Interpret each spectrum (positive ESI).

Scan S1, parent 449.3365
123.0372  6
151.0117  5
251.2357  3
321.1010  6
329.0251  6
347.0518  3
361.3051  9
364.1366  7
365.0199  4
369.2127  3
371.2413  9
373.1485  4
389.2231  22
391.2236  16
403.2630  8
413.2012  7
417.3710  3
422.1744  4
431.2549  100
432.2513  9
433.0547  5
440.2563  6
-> Tentative composition C26H45N2O4+. A better scan would help confirm this. Much of the strong signal is not assigned to this ion. Observed at 730 s.

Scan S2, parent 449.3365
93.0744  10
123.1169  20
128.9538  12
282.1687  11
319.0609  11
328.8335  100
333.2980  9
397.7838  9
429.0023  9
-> Tentative composition C26H45N2O4+. A better scan would help confirm this. Observed at 729 s.

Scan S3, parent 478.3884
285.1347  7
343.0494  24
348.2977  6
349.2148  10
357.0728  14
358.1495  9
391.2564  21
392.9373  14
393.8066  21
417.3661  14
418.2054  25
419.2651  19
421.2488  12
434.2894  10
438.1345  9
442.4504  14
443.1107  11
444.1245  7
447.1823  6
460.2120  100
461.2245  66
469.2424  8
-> Tentative composition C29H52NO4+. A better scan would help confirm this. Much of the strong signal is not assigned to this ion. Observed at 732 s.

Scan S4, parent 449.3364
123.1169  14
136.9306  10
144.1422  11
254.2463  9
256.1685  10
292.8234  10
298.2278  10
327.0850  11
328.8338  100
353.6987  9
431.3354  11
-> Tentative composition C26H45N2O4+. A better scan would help confirm this. Observed at 718 s.

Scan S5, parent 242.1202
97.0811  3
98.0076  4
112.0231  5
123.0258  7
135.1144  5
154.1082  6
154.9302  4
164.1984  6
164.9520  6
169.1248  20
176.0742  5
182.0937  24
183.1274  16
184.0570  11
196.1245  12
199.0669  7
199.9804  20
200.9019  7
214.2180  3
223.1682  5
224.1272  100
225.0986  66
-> Tentative composition C12H20NO2S+. Much of the strong signal is not assigned to this ion. Observed at 726 s.

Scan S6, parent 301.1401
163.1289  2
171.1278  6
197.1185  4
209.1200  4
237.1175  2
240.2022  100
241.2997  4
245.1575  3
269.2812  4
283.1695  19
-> Tentative composition C16H22NaO4+. A better scan would help confirm this. Observed at 727 s.

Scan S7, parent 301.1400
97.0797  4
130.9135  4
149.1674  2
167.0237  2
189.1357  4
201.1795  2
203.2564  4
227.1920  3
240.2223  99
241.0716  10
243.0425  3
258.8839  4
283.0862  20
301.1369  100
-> The ion is C16H22NaO4+. This ion alone may not settle the call. Observed at 738 s.

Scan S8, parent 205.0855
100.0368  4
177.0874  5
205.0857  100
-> Tentative composition C12H13O3+. A better scan would help confirm this. Observed at 728 s.

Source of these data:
Mass spectrometer: LTQ Velos ETD
Run type: blank
Method: LC-MS/MS lipidomics positive mode
Title: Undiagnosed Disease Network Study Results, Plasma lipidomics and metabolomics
